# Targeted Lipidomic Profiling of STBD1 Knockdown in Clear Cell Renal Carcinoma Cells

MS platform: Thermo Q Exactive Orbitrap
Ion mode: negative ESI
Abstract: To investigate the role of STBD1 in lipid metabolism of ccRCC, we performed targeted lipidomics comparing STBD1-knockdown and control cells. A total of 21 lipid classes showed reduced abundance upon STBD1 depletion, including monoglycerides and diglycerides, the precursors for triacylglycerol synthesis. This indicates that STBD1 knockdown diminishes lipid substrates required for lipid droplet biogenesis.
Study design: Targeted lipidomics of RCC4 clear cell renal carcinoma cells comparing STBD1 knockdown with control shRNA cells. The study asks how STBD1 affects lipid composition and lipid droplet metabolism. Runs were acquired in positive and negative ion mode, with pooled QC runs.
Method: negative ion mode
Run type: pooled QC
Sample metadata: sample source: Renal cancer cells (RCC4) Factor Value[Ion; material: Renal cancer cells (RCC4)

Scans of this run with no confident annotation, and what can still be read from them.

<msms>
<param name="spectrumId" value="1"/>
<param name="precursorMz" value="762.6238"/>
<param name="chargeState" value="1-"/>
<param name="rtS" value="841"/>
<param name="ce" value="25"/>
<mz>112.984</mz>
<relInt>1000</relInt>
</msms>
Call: Ion formula C44H85NNaO7-; adduct and structure open. Another ion of the same compound would help confirm this.

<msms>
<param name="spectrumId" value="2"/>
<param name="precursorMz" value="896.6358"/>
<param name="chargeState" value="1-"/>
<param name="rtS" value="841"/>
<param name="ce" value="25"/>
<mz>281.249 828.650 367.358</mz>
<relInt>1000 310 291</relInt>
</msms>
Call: Probably PE 42:1, C47H92NO8P, as [M-H+HCOONa]-. Another ion of the same compound would help confirm this.

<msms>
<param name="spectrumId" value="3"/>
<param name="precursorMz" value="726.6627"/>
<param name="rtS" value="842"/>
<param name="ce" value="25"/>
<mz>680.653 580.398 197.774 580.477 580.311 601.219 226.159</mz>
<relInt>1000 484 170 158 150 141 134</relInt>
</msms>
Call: Best ion formula, uncertain: C44H88NO6-.

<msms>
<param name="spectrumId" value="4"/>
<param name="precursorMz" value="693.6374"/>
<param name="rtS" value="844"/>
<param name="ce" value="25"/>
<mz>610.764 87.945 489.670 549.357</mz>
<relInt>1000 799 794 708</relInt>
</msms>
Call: Reads as inorganic or metal-containing ion.

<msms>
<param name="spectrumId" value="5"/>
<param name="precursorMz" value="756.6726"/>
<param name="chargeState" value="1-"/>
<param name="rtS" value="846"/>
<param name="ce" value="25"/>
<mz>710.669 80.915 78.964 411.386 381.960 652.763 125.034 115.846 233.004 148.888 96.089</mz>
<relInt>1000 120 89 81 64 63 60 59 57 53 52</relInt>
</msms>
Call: Ion formula C45H90NO7-; adduct and structure open. This scan alone may not settle the call.

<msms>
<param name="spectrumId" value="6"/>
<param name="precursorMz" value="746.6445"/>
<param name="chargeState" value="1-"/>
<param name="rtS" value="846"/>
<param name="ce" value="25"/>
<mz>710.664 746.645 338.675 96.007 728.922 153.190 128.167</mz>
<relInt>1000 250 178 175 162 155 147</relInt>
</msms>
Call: Formula candidates: C44H89ClNO5- 0.22. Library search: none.

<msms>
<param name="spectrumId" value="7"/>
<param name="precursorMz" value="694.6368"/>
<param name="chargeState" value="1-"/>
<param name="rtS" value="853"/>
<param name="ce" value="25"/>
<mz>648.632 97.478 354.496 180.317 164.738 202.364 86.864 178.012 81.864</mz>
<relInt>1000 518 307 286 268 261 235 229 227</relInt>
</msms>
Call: Mass differences fit CH2O2 to 648.632. Best ion formula, uncertain: C43H84NO5-. Some main peaks are unassigned, so the spectrum may be mixed.

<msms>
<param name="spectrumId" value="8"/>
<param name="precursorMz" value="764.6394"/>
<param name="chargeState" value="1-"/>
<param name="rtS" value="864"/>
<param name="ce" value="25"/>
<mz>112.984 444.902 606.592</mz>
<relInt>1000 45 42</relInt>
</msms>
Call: Best ion formula, uncertain: C44H85F3NO5-. Another ion of the same compound would help confirm this.

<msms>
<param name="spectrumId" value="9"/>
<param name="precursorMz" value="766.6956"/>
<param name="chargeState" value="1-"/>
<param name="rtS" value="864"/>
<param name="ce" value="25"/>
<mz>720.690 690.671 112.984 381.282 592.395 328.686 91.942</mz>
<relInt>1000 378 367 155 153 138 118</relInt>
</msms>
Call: Mass differences fit CH2O2 to 720.690. Ion formula C47H92NO6-; adduct and structure open. This scan alone may not settle the call.

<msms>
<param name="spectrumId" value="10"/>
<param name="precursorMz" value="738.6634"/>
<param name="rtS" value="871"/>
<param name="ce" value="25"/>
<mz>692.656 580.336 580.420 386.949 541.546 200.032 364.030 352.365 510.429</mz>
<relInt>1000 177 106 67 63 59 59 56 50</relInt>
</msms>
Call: Mass differences fit CH2O2 to 692.656. Formula candidates: C45H88NO6- 0.51. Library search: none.

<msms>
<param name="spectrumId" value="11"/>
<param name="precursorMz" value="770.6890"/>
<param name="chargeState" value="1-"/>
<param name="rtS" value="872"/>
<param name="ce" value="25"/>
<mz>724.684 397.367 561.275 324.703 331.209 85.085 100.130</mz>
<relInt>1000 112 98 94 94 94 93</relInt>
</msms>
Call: Mass differences fit CH2O2 to 724.684. Best ion formula, uncertain: C46H92NO7-.

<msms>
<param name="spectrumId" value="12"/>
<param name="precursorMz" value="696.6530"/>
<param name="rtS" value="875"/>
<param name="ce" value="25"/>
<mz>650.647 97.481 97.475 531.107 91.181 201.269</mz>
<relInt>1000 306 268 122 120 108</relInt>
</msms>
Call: Mass differences fit CH2O2 to 650.647. Ion formula C43H86NO5-; adduct and structure open. This scan alone may not settle the call.

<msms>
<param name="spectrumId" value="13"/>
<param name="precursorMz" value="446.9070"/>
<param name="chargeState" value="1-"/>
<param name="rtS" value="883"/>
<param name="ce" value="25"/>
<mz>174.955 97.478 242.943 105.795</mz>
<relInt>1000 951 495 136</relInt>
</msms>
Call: Reads as inorganic or metal-containing ion. This scan alone may not settle the call.

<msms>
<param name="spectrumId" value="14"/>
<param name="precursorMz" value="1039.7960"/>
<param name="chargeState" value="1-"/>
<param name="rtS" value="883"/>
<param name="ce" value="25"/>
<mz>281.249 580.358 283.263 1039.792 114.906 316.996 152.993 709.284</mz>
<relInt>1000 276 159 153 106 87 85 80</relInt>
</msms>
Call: Likely formula C60H113O11P ([M-H]-, ion C60H112O11P-). This scan alone may not settle the call.
Structure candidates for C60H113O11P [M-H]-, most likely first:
  CCCCCCCCC=CCCCCCCCC(=O)OC(CO)COP(=O)(O)OCC(COC(=O)CCCCCCCCCCCCCCCCC)OC(=O)CCCCCCCC=CCCCCCCCC (0.09)
  CCCCCCCCC=CCCCCCCCC(=O)OCC(COP(=O)(O)OCC(CO)OC(=O)CCCCCCCCCCCCCCCCC)OC(=O)CCCCCCCC=CCCCCCCCC (0.05)
  something else (0.86)

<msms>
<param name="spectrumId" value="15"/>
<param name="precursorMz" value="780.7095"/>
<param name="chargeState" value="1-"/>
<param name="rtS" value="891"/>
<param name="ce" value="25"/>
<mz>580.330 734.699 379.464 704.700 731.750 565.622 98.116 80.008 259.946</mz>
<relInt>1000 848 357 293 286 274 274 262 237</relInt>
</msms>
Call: Best ion formula, uncertain: C48H94NO6-. Some main peaks are unassigned, so the spectrum may be mixed.

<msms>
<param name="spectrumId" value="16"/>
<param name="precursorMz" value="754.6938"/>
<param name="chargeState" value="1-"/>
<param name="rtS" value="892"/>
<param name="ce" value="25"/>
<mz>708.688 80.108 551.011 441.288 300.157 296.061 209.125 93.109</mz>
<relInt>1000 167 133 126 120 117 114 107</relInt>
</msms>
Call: Mass differences fit CH2O2 to 708.688. Best ion formula, uncertain: C46H92NO6-.

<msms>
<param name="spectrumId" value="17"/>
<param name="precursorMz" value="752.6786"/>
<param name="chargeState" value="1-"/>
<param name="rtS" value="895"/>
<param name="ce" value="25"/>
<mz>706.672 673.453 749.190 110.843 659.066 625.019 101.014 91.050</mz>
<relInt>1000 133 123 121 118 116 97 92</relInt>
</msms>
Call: Mass differences fit CH2O2 to 706.672. Best ion formula, uncertain: C46H90NO6-. Class: Sphingolipids.

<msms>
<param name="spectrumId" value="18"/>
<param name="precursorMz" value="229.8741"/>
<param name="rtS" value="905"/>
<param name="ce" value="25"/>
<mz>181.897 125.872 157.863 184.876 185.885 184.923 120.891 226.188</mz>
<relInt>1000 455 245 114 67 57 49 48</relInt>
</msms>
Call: Reads as inorganic or metal-containing ion.

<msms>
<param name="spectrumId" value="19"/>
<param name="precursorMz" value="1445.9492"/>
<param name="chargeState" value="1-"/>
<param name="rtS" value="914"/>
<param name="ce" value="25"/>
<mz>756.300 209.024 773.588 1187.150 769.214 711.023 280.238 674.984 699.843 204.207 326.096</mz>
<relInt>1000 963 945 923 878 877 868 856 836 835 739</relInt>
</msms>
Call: Best ion formula, uncertain: C79H140NaO17P2-. Another ion of the same compound would help confirm this. Some main peaks are unassigned, so the spectrum may be mixed.

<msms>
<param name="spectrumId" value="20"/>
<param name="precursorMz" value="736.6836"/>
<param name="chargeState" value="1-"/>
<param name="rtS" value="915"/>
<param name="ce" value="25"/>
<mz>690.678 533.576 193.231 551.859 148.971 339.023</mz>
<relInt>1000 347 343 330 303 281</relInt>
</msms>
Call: Mass differences fit CH2O2 to 690.678. Best ion formula, uncertain: C46H90NO5-.

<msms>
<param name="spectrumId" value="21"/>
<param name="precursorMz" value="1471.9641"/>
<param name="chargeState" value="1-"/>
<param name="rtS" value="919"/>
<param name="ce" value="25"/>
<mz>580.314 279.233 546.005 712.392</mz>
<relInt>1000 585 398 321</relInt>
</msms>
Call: Best ion formula, uncertain: C81H142NaO17P2-. Another ion of the same compound would help confirm this. Some main peaks are unassigned, so the spectrum may be mixed.

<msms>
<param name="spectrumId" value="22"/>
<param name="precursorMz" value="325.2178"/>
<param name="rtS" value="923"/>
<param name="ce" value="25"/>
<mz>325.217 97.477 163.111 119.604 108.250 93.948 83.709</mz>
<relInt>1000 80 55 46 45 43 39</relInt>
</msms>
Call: Best ion formula, uncertain: C22H29O2-. This scan alone may not settle the call.
